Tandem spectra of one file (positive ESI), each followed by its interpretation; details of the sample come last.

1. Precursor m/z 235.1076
(57.0705, 183) "C4H9+ loss of C8H6N2O3"; (60.0451, 201) "C2H6NO+ loss of C10H9NO2"; (60.9933, 38); (87.0557, 68) "C3H7N2O+ loss of C9H8O2"; (91.0544, 90) "C7H7+ loss of C5H8N2O3"; (114.0425, 49); (120.0808, 999) "C8H10N+ loss of C4H5NO3"; (144.0802, 62) "C10H10N+ loss of C2H5NO3"; (146.0602, 38); (160.0752, 68) "C10H10NO+ loss of C2H5NO2"; (162.0914, 245) "C10H12NO+ loss of C2H3NO2"; (179.1060, 129) "C11H15O2+ loss of CN2O"; (207.1121, 279) "C11H15N2O2+ loss of CO"; (224.8004, 48); (224.8225, 92); (235.1070, 176) "precursor"
Interpretation: [M+H]+ of C12H14N2O3; a weak lead is CYCLO(-PHE-SER), O=C1NC(Cc2ccccc2)C(=O)NC1CO or something close to it. Class: Carboxylic acids and derivatives. Estimated probability 0.60. It comes off at 1.5 min.
Chance of each structure: CYCLO(-PHE-SER), O=C1NC(Cc2ccccc2)C(=O)NC1CO as [M+H]+, p=0.60; Ser-phe, NC(CO)C(=O)NC(Cc1ccccc1)C(=O)O as [M+H-H2O]+, p=0.06; none of these, p=0.34

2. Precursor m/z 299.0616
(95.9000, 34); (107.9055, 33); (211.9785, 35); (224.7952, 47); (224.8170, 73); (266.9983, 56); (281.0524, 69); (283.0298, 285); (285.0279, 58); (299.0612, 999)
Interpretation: Reads as metal adduct ion. A better scan would help confirm this. Estimated probability 0.73. It comes off at 1.3 min.

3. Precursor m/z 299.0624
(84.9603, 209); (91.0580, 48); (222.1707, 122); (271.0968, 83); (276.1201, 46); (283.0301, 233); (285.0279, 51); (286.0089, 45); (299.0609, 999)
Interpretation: Reads as metal adduct ion. A better scan would help confirm this. Estimated probability 0.65. It comes off at 1.5 min.

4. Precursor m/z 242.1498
(61.0544, 59); (84.0448, 390) "C4H6NO+ loss of C7H14N2O2"; (86.0970, 999) "C5H12N+ loss of C6H8N2O3"; (129.0668, 85) "C5H9N2O2+ loss of C6H11NO"; (141.0654, 104) "C6H9N2O2+ loss of C5H11NO"; (197.1284, 561) "C10H17N2O2+ loss of CH3NO"; (225.1235, 382) "C11H17N2O3+ loss of NH3"
Interpretation: [M+H]+ of C11H19N3O3; a weak lead is CC(C)CC1NC(=O)C(CCC(N)=O)NC1=O or something close to it. Class: Carboxylic acids and derivatives. Estimated probability 0.63. It comes off at 1.4 min.
Chance of each structure for C11H19N3O3 [M+H]+: CC(C)CC1NC(=O)C(CCC(N)=O)NC1=O, p=0.63; 3-(5-butan-2-yl-3,6-dioxopiperazin-2-yl)propanamide, CCC(C)C1NC(=O)C(CCC(N)=O)NC1=O (in silico), p=0.03; none of these, p=0.34

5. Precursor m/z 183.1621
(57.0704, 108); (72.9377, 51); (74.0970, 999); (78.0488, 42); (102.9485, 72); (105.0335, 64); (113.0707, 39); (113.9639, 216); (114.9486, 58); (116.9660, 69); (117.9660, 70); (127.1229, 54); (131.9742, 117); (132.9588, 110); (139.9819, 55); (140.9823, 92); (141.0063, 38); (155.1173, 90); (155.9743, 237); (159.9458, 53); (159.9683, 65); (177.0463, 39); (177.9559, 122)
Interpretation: By mass alone: 127.1229 C7H15N2+, 74.0970 C4H12N+. It comes off at 1.3 min.

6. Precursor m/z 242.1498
(84.0450, 389) "C4H6NO+ loss of C7H14N2O2"; (86.0969, 999) "C5H12N+ loss of C6H8N2O3"; (129.0664, 83) "C5H9N2O2+ loss of C6H11NO"; (141.0668, 74) "C6H9N2O2+ loss of C5H11NO"; (192.9452, 58); (197.1286, 696) "C10H17N2O2+ loss of CH3NO"; (224.8122, 172); (225.1232, 446) "C11H17N2O3+ loss of NH3"
Interpretation: [M+H]+ of C11H19N3O3; a weak lead is CC(C)CC1NC(=O)C(CCC(N)=O)NC1=O or something close to it. Class: Carboxylic acids and derivatives. Estimated probability 0.63. It comes off at 1.4 min.
Chance of each structure for C11H19N3O3 [M+H]+: CC(C)CC1NC(=O)C(CCC(N)=O)NC1=O, p=0.63; 3-(5-butan-2-yl-3,6-dioxopiperazin-2-yl)propanamide, CCC(C)C1NC(=O)C(CCC(N)=O)NC1=O (in silico), p=0.03; none of these, p=0.34

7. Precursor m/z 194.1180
(56.9572, 44); (58.0657, 330) "C3H8N+ loss of C8H8O2"; (82.9336, 108); (135.0440, 996) "C8H7O2+ loss of C3H9N"; (135.0915, 95); (141.9701, 253); (142.9781, 82); (147.9566, 69); (149.0591, 73) "C9H9O2+ loss of C2H7N"; (170.9727, 301); (177.1383, 137); (194.1174, 999) "precursor"
Interpretation: Likely formula C11H15NO2 ([M+H]+, ion C11H16NO2+). A better scan would help confirm this. Estimated probability 0.87. It comes off at 1.5 min.

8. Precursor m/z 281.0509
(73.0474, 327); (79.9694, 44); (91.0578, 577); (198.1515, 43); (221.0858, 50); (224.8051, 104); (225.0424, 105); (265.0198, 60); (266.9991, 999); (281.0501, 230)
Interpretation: Reads as siloxane background ion. Estimated probability 0.95. It comes off at 1.3 min.

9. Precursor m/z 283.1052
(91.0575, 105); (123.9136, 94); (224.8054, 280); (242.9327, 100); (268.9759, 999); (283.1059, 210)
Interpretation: Composition C14H16N2NaO3+; not identified further. Another ion of the same compound would help confirm this. Some main peaks are unassigned, so the spectrum may be mixed. It comes off at 1.3 min.

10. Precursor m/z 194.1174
(58.0658, 300) "C3H8N+ loss of C8H8O2"; (73.8787, 46); (82.9335, 115); (135.0441, 944) "C8H7O2+ loss of C3H9N"; (141.9702, 376); (142.9774, 56); (156.9557, 55); (170.9729, 367); (177.1391, 88); (194.1174, 999) "precursor"
Interpretation: Likely formula C11H15NO2 ([M+H]+, ion C11H16NO2+). A better scan would help confirm this. Estimated probability 0.90. It comes off at 1.4 min.
Chance of each structure for C11H15NO2 [M+H]+: 3,4-Methylenedioxy-N-methylamphetamine (MDMA), CNC(C)Cc1ccc2c(c1)OCO2, p=0.14; none of these, p=0.86

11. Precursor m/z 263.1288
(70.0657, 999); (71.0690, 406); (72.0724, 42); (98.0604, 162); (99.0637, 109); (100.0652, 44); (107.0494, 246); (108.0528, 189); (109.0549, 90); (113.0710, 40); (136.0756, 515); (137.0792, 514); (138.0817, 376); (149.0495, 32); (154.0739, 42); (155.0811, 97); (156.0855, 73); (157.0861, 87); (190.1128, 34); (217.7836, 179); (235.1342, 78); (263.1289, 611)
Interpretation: By mass alone: 157.0861 C8H13O3+, 107.0494 C7H7O+, 98.0604 C5H8NO+, 70.0657 C4H8N+. Possible markers: 70.0657 (proline immonium). It comes off at 1.5 min.

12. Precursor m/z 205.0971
(91.0545, 66) "C7H7+ loss of C4H6N2O2"; (114.0424, 66); (120.0809, 999) "C8H10N+ loss of C3H3NO2"; (131.0490, 70) "C9H7O+ loss of C2H6N2O"; (132.0809, 200) "C9H10N+ loss of C2H3NO2"; (148.0748, 52) "C9H10NO+ loss of C2H3NO"; (160.0745, 31); (177.1020, 81) "C10H13N2O+ loss of CO"; (205.0975, 147) "precursor"
Interpretation: [M+H]+ of C11H12N2O2; a weak lead is O=C1CNC(=O)C(Cc2ccccc2)N1 or something close to it. Estimated probability 0.58. It comes off at 1.4 min.
Chance of each structure for C11H12N2O2 [M+H]+: O=C1CNC(=O)C(Cc2ccccc2)N1, p=0.58; none of these, p=0.42

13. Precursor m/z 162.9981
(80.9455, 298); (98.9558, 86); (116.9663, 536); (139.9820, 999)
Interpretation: Reads as inorganic or metal-containing ion. Estimated probability 0.80. It comes off at 1.3 min.

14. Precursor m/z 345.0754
(72.0845, 49); (84.9598, 91); (224.7930, 107); (299.0691, 86); (317.0806, 999) "C20H13O4+ loss of CO"; (335.0907, 823)
Interpretation: Ion formula probably C21H13O5+. Estimated probability 0.72. It comes off at 1.4 min.

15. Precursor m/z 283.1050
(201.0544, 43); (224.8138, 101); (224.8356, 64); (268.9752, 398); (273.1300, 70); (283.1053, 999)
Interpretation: Composition C14H16N2NaO3+; not identified further. Another ion of the same compound would help confirm this. It comes off at 1.5 min.

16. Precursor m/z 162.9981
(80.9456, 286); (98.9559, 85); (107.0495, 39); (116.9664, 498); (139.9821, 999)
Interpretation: Reads as inorganic or metal-containing ion. Estimated probability 0.80. It comes off at 1.4 min.

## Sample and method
Organism: Escherichia coli
Acquired on: Q Exactive HF
Preparation in this study: Bacterial cultures with pooled xenobiotics sampled at several time points; LC-MS/MS on a Q Exactive HF.
Method: Q Exactive HF
Time: time point 3
Dataset: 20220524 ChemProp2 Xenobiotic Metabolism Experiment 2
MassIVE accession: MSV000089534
